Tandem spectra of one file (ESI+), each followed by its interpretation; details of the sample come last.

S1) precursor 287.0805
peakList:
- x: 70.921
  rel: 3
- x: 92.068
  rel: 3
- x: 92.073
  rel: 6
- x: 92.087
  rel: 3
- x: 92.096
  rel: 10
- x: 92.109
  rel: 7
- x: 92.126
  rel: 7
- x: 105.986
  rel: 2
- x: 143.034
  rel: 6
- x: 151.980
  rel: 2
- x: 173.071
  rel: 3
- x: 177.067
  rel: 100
  annotation: "C7H14O3P+"
- x: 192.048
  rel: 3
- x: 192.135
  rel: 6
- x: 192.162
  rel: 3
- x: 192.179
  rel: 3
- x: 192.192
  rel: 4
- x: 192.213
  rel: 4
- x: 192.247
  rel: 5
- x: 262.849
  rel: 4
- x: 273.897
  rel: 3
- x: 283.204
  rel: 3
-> Tentatively CCC1(COP(C)(=O)OC)COP(C)(=O)OC1 (C9H20O6P2, [M+H]+). A better scan would help confirm this. Observed at 338 s.
Chance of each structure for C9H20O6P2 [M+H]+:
- CCC1(COP(C)(=O)OC)COP(C)(=O)OC1 (62%)
- not listed (38%)

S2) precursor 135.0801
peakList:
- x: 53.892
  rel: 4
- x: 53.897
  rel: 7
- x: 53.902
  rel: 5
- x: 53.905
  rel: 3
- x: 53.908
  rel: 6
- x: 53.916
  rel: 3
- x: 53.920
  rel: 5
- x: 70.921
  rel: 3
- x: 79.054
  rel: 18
  annotation: "C6H7+ loss of C3H4O"
- x: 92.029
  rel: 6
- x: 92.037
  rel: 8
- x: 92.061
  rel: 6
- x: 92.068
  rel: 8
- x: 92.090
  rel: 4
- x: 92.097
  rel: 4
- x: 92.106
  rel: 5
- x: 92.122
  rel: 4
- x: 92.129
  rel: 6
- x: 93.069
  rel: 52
  annotation: "C7H9+ loss of C2H2O"
- x: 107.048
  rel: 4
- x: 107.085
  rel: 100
  annotation: "C8H11+ loss of CO"
- x: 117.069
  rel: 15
  annotation: "C9H9+ loss of H2O"
-> Ion C9H11O+, likely [M+H]+ of C9H10O; structure open. Observed at 375 s.

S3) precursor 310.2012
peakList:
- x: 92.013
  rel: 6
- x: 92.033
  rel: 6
  annotation: "C2H6NO3+"
- x: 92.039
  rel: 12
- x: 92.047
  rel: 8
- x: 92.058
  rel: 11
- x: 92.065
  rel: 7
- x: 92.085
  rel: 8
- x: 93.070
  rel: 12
  annotation: "C7H9+"
- x: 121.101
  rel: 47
  annotation: "C9H13+"
- x: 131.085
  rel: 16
  annotation: "C10H11+"
- x: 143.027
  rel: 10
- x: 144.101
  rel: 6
  annotation: "C7H14NO2+"
- x: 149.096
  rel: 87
  annotation: "C10H13O+"
- x: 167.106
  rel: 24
  annotation: "C10H15O2+"
- x: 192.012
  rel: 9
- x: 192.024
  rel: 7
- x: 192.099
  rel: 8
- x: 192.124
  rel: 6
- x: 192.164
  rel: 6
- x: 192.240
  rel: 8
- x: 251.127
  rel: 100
  annotation: "C14H19O4+ loss of C3H9N"
- x: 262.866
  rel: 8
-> Best ion formula, uncertain: C17H28NO4+. Likely class: Fatty Acyls. Observed at 430 s.

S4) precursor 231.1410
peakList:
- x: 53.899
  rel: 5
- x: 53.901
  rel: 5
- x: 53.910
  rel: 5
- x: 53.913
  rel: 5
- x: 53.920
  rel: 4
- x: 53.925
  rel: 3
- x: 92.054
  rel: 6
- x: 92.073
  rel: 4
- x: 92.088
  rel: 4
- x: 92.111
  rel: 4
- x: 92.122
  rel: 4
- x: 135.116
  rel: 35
  annotation: "C10H15+ loss of C2H8O2S"
- x: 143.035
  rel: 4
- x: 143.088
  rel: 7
  annotation: "C8H15S+ loss of C4H8O2"
- x: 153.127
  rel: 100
  annotation: "C10H17O+ loss of C2H6OS"
- x: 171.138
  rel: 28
  annotation: "C10H19O2+ loss of C2H4S"
- x: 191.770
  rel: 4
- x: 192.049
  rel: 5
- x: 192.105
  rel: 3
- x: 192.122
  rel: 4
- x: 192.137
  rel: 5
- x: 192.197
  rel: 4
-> Best ion formula, uncertain: C12H23O2S+. A better scan would help confirm this. Observed at 461 s.

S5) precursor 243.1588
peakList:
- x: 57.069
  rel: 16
  annotation: "C4H9+"
- x: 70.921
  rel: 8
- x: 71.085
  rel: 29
  annotation: "C5H11+"
- x: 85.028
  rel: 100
  annotation: "C4H5O2+"
- x: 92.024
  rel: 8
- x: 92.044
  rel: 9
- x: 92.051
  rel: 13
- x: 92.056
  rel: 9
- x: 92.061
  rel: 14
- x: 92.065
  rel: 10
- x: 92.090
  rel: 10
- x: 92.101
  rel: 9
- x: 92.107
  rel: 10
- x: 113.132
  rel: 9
  annotation: "C8H17+"
- x: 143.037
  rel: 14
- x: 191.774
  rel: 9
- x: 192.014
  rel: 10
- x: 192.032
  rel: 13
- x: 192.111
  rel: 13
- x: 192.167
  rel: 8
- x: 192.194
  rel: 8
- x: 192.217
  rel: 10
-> Best ion formula, uncertain: C13H23O4+. A better scan would help confirm this. Observed at 465 s.

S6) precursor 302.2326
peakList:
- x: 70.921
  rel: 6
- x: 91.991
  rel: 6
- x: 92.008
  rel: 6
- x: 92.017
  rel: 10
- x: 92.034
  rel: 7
  annotation: "C2H6NO3+"
- x: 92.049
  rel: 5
  annotation: "C6H6N+"
- x: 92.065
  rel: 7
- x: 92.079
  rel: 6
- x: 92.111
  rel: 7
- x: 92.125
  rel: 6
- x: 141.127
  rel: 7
  annotation: "C9H17O+"
- x: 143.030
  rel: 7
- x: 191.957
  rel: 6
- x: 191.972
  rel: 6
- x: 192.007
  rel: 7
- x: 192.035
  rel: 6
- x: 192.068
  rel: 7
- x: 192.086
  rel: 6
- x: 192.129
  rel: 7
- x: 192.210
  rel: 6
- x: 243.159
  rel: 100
  annotation: "C13H23O4+ loss of C3H9N"
- x: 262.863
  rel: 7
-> Best ion formula, uncertain: C16H32NO4+. Observed at 482 s.

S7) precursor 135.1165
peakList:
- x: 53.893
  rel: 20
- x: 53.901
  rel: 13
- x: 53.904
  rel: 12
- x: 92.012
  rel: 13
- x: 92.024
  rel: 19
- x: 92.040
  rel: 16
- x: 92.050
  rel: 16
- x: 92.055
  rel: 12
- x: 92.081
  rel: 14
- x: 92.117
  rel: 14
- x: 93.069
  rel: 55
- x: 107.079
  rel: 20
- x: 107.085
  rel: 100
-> Composition C10H15+; not identified further. Much of the strong signal is not assigned to this ion. Observed at 484 s.

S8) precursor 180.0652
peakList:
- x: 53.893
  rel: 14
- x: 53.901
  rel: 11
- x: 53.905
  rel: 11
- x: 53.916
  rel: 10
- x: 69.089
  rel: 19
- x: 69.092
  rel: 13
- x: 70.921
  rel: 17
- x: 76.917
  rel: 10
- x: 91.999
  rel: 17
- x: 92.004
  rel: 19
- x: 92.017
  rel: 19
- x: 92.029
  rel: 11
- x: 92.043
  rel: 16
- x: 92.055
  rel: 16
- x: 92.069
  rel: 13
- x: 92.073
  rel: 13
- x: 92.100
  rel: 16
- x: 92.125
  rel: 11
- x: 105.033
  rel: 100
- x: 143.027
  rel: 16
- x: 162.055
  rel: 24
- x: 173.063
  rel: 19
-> Tentatively Hippuric acid, O=C(O)CNC(=O)c1ccccc1 (C9H9NO3, [M+H]+). Much of the strong signal is not assigned to this ion. Observed at 541 s.

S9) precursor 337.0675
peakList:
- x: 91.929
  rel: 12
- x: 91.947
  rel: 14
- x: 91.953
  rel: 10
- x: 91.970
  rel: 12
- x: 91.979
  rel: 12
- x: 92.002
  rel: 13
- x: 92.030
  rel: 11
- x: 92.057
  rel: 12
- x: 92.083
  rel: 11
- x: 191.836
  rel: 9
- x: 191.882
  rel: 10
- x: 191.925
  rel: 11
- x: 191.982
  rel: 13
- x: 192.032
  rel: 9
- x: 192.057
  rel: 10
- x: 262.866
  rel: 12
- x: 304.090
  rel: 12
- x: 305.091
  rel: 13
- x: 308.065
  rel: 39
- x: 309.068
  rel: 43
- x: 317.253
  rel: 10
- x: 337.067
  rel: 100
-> Best ion formula, uncertain: C17H14NaO6+. A better scan would help confirm this. Observed at 659 s.

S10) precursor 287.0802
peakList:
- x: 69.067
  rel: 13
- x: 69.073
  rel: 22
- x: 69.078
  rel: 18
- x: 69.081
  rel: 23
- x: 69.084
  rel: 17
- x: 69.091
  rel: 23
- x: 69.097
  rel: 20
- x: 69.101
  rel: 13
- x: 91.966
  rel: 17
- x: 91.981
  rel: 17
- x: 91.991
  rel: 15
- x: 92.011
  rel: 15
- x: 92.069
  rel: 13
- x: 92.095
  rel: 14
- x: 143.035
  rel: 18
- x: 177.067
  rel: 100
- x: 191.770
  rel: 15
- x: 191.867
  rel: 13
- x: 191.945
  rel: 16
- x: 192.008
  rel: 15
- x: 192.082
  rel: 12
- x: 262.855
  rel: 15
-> Best ion formula, uncertain: C9H21O6P2+. A better scan would help confirm this. Much of the strong signal is not assigned to this ion. Observed at 681 s.

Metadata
Source: Homo sapiens
Mass spectrometer: LTQ Orbitrap
Study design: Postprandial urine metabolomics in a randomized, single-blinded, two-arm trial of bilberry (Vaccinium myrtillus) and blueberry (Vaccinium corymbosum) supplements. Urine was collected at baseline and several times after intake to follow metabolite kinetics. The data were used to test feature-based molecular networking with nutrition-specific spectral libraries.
Run details: treatment: blueberry (Vaccinium corymbosum) supplement; method: positive ionization, DDA, LTQ Orbitrap; material: urine; time: 120 min
Title: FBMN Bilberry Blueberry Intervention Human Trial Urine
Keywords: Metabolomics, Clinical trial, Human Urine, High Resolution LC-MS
